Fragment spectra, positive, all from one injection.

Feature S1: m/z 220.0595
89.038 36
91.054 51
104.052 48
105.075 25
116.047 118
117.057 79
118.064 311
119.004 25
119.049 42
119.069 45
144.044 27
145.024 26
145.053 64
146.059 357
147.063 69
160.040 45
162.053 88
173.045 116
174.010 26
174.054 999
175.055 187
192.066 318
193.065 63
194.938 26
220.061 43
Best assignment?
Losses from the precursor: CH2O2 to 174.054, C2H2O3 to 146.059. Low-mass fragments fit 118.064 C8H8N+, 91.054 C7H7+. Observed at 153 s.

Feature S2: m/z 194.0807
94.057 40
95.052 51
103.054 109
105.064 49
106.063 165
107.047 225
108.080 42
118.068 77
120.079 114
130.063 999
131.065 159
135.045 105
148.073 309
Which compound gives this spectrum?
Ion formula C10H12NO3+; adduct and structure open. This ion alone may not settle the call. Observed at 189 s.

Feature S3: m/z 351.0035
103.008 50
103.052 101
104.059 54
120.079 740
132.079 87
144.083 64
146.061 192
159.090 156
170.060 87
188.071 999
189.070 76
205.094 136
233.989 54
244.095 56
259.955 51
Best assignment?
Low-mass fragments fit 120.079 C8H10N+. Commonly read as 120.079 (phenylalanine immonium), though other structures fit. Observed at 196 s.

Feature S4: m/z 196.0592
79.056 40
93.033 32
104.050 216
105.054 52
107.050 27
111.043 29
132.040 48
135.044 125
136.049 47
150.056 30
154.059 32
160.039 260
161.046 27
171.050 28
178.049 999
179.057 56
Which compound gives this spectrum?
Ion C9H10NO4+, likely [M+H]+ of C9H9NO4; structure open. Observed at 214 s.
Peaks: 178.049 = C9H8NO3+; 104.050 = C7H6N+
Candidates for C9H9NO4 [M+H]+, with the chance of each: 2-hydroxy-3H-isoquinoline-1,3,4-triol, OC1=c2ccccc2=C(O)N(O)C1O (6%); 4,7,8-trihydroxy-3,4-dihydro-2H-isoquinolin-1-one, O=C1NCC(O)c2ccc(O)c(O)c21 (4%); something else (90%)

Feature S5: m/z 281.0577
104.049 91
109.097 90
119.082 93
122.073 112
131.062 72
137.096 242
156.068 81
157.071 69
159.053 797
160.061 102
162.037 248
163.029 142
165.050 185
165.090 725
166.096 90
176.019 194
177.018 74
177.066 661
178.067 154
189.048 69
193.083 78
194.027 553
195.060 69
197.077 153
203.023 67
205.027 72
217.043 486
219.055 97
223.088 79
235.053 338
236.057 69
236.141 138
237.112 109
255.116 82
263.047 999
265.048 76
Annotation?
Ion C12H13N2O4S+, likely [M+H]+ of C12H12N2O4S; structure open. Observed at 233 s.
Peaks: 263.047 = C12H11N2O3S+; 235.053 = C11H11N2O2S+; 217.043 = C11H9N2OS+; 205.027 = C6H9N2O4S+; 189.048 = C10H9N2S+; 177.066 = C9H9N2O2+; 165.090 = C10H13O2+; 162.037 = C9H8NS+; 160.061 = C9H8N2O+•; 122.073 = C8H10O+•; 104.049 = C7H6N+

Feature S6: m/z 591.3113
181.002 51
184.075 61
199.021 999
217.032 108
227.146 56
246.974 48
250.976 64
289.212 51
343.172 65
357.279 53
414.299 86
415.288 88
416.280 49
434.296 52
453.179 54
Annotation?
Ion C30H48NaO10+, likely [M+Na]+ of C30H48O10; structure open. Observed at 292 s.

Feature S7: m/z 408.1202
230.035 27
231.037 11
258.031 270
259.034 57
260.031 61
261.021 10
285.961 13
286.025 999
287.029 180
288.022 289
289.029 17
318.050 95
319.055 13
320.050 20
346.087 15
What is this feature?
Best ion formula, uncertain: C20H23ClNO6+. Observed at 298 s.

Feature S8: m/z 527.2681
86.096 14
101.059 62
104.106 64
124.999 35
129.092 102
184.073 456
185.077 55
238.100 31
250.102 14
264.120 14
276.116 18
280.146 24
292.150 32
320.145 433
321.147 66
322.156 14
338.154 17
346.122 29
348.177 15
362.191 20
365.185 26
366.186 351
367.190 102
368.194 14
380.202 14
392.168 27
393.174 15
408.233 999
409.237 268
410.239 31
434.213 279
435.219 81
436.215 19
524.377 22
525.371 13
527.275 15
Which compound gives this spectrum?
Low-mass fragments fit 104.106 C5H14NO+, 101.059 C5H9O2+. Observed at 444 s.

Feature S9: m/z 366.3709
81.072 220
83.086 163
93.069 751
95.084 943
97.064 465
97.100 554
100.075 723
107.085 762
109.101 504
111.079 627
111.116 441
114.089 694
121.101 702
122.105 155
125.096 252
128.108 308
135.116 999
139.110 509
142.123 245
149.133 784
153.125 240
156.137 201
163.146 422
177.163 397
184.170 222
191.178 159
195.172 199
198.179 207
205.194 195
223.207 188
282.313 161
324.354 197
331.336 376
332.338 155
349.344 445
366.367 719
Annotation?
Losses from the precursor: NH3 to 349.344. Low-mass fragments fit 163.146 C12H19+, 135.116 C10H15+, 121.101 C9H13+, 111.116 C8H15+, 109.101 C8H13+, 107.085 C8H11+, 97.100 C7H13+, 95.084 C7H11+, 93.069 C7H9+. Observed at 579 s.

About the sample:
Species: Homo sapiens
Instrument: maXis
Sample: material: plasma
Title: S aureus infection biomarkers
